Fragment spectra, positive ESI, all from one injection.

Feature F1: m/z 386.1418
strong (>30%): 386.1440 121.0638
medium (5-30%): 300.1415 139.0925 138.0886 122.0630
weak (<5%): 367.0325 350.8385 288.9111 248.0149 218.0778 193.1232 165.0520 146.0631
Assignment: Composition C17H24NO9+; not identified further. A better scan would help confirm this. Observed at 1.1 min.
Assigned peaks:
m/z 121.0638 C8H9O+
m/z 193.1232 C12H17O2+ (C5H7NO7 lost)
m/z 386.1440 C17H24NO9+ (precursor)

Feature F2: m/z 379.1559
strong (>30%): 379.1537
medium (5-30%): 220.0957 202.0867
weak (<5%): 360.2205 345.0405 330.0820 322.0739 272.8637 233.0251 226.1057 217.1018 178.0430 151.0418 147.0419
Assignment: Losses from the precursor: C6H10O5 to 217.1018. Observed at 1.3 min.

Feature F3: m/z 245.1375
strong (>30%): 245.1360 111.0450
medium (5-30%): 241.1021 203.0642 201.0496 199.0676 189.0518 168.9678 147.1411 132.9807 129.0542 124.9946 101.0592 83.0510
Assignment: Ion formula probably C12H21O5+. Observed at 2.3 min.

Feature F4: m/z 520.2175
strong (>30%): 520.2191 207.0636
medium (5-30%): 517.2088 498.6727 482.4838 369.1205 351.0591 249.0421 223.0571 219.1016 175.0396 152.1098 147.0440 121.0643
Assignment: Ion C26H34NO10+, likely [M+H]+ of C26H33NO10; structure open. Class: Cinnamic acids and derivatives. A better scan would help confirm this. Observed at 2.2 min.
Assigned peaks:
m/z 121.0643 C8H9O+
m/z 147.0440 C9H7O2+
m/z 175.0396 C10H7O3+
m/z 207.0636 C11H11O4+
m/z 219.1016 C13H15O3+
m/z 520.2191 C26H34NO10+ (precursor)
Structure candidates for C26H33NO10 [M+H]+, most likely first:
CNCCc1ccc(OC2OC(COC(=O)C=Cc3cc(OC)c(O)c(OC)c3)C(O)C(O)C2O)cc1 (in silico): 0.19
none of these: 0.81

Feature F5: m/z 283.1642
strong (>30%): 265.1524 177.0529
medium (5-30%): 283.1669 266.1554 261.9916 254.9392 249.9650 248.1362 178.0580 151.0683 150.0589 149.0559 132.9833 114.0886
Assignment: Tentative formulas, best first: C14H23N2O4+ (score 0.68, explains 21%). If right, neutral C14H22N2O4, [M+H]+. Assuming C14H23N2O4+: peaks explained: 265.1524 C14H21N2O3+, 149.0559 C4H9N2O4+. Losses from the precursor: H2O to 265.1524. Observed at 0.7 min.

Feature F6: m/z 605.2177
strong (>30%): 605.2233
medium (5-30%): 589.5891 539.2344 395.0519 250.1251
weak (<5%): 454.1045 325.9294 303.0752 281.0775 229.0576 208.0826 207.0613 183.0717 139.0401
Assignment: Ion formula probably C28H38NaO13+. A better scan would help confirm this. Observed at 2.2 min.

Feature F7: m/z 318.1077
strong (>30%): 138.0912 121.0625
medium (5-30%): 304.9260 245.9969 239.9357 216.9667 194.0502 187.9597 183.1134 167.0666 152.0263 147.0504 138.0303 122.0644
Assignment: Tentative formulas, best first: C15H16N3O5+ (score 0.70, explains 58%). If right, neutral C15H15N3O5, [M+H]+. Assuming C15H16N3O5+: fragments: 138.0912 C8H12NO+, 138.0303 C5H4N3O2+. Observed at 0.5 min.

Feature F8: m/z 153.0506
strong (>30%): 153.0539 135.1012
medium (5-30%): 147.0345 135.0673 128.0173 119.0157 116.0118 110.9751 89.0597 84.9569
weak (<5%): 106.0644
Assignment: By mass alone: 89.0597 C4H9O2+. Observed at 1.3 min.

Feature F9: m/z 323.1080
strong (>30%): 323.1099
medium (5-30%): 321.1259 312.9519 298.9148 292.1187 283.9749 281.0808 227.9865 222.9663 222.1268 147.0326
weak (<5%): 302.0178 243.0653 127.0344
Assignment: Ion formula probably C14H20NaO7+. This ion alone may not settle the call. Observed at 1.3 min.

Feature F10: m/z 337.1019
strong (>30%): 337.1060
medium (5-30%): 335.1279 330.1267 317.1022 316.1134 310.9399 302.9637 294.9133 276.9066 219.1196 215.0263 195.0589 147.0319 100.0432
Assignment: Ion formula probably C18H18NaO5+. This ion alone may not settle the call. Observed at 3.0 min.

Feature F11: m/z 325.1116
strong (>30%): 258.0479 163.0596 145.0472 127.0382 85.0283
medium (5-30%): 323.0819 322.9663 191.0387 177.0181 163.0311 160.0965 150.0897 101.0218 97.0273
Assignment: Composition C12H21O10+; not identified further. Observed at 0.3 min.
Assigned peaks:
m/z 85.0283 C4H5O2+
m/z 97.0273 C5H5O2+
m/z 101.0218 C4H5O3+
m/z 127.0382 C6H7O3+ (C6H14O7 lost)
m/z 163.0596 C6H11O5+ (C6H10O5 lost)
m/z 177.0181 C9H5O4+ (C3H16O6 lost)

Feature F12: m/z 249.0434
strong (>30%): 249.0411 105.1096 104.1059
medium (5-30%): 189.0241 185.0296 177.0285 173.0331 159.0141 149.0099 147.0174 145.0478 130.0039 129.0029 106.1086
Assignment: No confident match or formula. Observed at 0.3 min.

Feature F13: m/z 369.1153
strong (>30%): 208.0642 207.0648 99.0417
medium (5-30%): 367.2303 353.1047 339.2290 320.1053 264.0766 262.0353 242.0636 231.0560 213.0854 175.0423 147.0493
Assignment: Composition C17H21O9+; not identified further. A better scan would help confirm this. Much of the strong signal is not assigned to this ion. Observed at 2.5 min.

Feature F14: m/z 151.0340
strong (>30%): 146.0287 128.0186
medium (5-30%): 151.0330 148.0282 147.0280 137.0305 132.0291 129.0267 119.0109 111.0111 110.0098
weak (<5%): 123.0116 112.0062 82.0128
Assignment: Reads as magnesium adduct ion (MgC5H7N2O2+). Observed at 0.3 min.

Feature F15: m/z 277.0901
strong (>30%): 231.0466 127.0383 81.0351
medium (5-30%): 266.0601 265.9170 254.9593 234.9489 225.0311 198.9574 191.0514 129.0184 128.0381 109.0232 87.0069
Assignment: Ion formula probably C11H17O8+. A better scan would help confirm this. Observed at 1.2 min.
Assigned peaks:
m/z 87.0069 C3H3O3+ (C8H14O5 lost)
m/z 127.0383 C6H7O3+ (C5H10O5 lost)
m/z 129.0184 C5H5O4+ (C6H12O4 lost)

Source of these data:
Organism: Citrus sinensis
Instrument: maXis 4G
Study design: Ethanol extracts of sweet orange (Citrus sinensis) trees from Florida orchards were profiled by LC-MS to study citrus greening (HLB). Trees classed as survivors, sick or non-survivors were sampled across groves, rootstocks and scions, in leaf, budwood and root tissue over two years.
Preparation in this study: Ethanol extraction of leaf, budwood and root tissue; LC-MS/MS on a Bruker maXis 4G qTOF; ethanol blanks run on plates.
Strain: Valencia scion
Material: Roots
Genotype: rootstock Swingle
Extract: ethanol
Disease rating: 3
Setting: orchard grove
Study: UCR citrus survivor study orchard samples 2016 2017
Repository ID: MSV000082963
